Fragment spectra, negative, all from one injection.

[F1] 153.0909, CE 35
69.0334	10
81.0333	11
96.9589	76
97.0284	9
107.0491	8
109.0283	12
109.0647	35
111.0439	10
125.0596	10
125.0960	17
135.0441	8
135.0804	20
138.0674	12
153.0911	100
Composition C9H13O2-; not identified further. Possibly formed in the source. It comes off at 1.9 min.

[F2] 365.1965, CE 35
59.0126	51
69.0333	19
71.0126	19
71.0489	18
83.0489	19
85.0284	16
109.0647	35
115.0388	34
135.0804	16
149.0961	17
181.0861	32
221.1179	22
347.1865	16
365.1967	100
Composition C20H29O6-; not identified further. This scan alone may not settle the call. It comes off at 2.0 min.

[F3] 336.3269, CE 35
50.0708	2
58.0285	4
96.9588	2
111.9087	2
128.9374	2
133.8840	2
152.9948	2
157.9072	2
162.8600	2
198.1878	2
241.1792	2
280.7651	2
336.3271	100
Tentative composition C22H42NO-. This scan alone may not settle the call. It comes off at 2.0 min.

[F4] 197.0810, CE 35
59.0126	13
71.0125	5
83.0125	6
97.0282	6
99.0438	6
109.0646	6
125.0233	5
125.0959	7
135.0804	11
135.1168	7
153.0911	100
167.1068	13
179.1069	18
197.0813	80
Tentative composition C10H13O4-. This ion alone may not settle the call. It comes off at 2.0 min.

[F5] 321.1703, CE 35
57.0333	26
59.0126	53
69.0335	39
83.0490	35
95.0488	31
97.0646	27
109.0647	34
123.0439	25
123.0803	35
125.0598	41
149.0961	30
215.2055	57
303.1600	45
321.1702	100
Tentative composition C18H25O5-. It comes off at 1.7 min.

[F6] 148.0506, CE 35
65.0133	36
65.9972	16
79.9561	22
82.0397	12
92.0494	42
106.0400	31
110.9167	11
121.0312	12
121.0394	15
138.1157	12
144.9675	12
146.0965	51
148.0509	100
Neutral losses: HCN to 121.0394, C2H2O to 106.0400. No formula scored well. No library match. It comes off at 2.0 min.

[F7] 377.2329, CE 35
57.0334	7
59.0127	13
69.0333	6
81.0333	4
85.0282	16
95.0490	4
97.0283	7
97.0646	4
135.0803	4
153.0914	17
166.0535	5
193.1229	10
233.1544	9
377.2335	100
Tentative composition C22H33O5-. This scan alone may not settle the call. It comes off at 1.7 min.

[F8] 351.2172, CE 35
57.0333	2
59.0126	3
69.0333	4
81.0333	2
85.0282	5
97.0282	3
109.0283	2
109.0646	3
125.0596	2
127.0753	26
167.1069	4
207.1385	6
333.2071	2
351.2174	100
Tentative composition C20H31O5-. This scan alone may not settle the call. It comes off at 1.9 min.

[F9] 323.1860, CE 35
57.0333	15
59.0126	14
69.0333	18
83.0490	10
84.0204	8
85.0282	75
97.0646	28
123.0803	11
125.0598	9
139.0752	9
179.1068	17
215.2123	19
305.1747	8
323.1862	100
Tentative composition C18H27O5-. This scan alone may not settle the call. It comes off at 1.9 min.

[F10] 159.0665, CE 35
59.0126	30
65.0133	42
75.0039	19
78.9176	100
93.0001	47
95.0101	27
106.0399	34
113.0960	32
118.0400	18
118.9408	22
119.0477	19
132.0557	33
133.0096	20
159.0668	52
Tentative composition C8H7N4-. This scan alone may not settle the call. The spectrum may be mixed. It comes off at 1.9 min.

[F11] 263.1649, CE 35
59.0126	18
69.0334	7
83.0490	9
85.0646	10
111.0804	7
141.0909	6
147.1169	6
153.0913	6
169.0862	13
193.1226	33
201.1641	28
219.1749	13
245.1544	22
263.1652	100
Neutral losses: H2O to 245.1544, CO2 to 219.1749. Candidate ion formulas, none certain: C16H23O3-, score 0.95. If right, neutral C16H24O3, [M-H]-. Under C16H23O3-: fragment formulas: 245.1544 C16H21O2-, 219.1749 C15H23O-, 201.1641 C15H21-, 193.1226 C12H17O2-. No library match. It comes off at 1.6 min.

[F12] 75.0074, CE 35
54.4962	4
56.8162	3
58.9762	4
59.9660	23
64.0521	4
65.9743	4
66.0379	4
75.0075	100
Likely inorganic or metal-containing ion. It comes off at 1.8 min.

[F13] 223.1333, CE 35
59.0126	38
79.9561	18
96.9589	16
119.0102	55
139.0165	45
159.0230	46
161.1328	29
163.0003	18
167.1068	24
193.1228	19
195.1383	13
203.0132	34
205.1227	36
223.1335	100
Tentative composition C13H19O3-. This spectrum alone may not be enough to confirm it. It comes off at 1.8 min.

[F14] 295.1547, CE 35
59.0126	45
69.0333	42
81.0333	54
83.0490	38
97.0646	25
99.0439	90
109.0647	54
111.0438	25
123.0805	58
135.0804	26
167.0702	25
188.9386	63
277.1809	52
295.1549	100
Tentative composition C16H23O5-. This ion alone may not settle the call. It comes off at 1.7 min.

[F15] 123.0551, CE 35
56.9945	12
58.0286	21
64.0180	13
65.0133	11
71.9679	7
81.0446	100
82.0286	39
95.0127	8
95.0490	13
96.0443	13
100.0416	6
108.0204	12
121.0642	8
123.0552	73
Neutral losses: C2H2O to 81.0446. No formula scored well. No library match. The spectrum may be mixed. It comes off at 2.0 min.

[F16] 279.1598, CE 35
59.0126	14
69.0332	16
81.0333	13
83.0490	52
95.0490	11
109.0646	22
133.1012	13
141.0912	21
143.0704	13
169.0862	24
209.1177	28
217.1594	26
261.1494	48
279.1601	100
Composition C16H23O4-; not identified further. This scan alone may not settle the call. It comes off at 1.9 min.

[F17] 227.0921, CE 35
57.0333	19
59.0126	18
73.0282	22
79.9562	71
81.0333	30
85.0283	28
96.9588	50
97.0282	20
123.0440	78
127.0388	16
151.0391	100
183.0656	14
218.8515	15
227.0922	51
Tentative composition C11H15O5-. This ion alone may not settle the call. The spectrum may be mixed. It comes off at 1.8 min.

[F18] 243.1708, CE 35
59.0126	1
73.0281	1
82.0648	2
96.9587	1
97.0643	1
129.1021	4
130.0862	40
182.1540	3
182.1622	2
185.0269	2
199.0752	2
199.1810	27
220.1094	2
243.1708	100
Tentative composition C12H23N2O3-. This spectrum alone may not be enough to confirm it. It comes off at 1.8 min.

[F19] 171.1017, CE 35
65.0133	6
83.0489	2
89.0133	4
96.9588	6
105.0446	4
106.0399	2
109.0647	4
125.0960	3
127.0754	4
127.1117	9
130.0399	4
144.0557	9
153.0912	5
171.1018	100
Composition C9H15O3-; not identified further. This scan alone may not settle the call. It comes off at 2.0 min.

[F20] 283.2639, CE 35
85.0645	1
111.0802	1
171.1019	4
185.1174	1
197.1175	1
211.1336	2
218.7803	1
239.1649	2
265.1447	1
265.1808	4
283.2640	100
Composition C18H35O2-; not identified further. This scan alone may not settle the call. It comes off at 1.6 min.

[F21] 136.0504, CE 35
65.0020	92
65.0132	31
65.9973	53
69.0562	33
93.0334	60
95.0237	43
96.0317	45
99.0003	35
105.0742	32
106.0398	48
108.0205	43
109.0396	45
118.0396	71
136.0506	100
Tentative composition C6H6N3O-. This scan alone may not settle the call. It comes off at 2.1 min.

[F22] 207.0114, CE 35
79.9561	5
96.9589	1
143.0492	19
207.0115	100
Composition C10H7O3S-; not identified further. This scan alone may not settle the call. It comes off at 1.9 min.

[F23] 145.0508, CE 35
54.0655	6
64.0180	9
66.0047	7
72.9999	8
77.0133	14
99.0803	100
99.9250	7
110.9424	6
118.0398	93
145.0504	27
Composition C6H9O4-; not identified further. This scan alone may not settle the call. Much of the strong signal is not assigned to this ion. It comes off at 2.0 min.

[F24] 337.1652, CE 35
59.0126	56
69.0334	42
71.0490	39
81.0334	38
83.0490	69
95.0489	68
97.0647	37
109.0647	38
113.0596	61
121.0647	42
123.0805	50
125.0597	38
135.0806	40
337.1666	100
C18H25O6-; most likely C18H26O6 as [M-H]-. No structure assigned. It comes off at 2.0 min.

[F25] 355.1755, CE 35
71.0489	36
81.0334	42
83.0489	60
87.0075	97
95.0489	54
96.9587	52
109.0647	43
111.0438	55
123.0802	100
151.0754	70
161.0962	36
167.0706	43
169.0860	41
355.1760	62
Tentative composition C18H27O7-. This ion alone may not settle the call. It comes off at 2.1 min.

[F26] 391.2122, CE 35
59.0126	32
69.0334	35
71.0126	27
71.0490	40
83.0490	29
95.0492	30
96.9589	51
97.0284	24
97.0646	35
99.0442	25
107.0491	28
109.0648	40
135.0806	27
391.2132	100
Composition C22H31O6-; not identified further. It comes off at 1.7 min.

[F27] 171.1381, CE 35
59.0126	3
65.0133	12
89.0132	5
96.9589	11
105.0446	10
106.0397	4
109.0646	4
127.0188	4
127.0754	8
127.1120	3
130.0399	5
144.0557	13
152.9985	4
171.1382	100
Tentative composition C10H19O2-. This spectrum alone may not be enough to confirm it. It comes off at 1.6 min.

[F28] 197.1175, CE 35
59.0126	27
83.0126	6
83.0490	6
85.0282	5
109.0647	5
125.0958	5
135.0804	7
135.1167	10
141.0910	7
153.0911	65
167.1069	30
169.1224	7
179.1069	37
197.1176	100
Tentative composition C11H17O3-. Possibly formed in the source. It comes off at 2.0 min.

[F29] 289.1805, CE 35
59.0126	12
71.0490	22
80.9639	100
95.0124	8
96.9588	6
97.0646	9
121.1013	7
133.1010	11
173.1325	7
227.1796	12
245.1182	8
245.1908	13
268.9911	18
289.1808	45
C18H25O3-; most likely C18H26O3 as [M-H]-. No structure assigned. It comes off at 1.6 min.

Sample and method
Instrument: Q Exactive
Time: 96 hours
Treatment: 13C7,15N-labelled homarine
Method: HILIC negative mode DDA
Setting: Puget Sound seawater, 8 m depth, summer
Latitude and longitude as deposited: 48.15 N, 123.01 W
Dose: 90 nM
Material: marine particulate matter on filter
Dataset: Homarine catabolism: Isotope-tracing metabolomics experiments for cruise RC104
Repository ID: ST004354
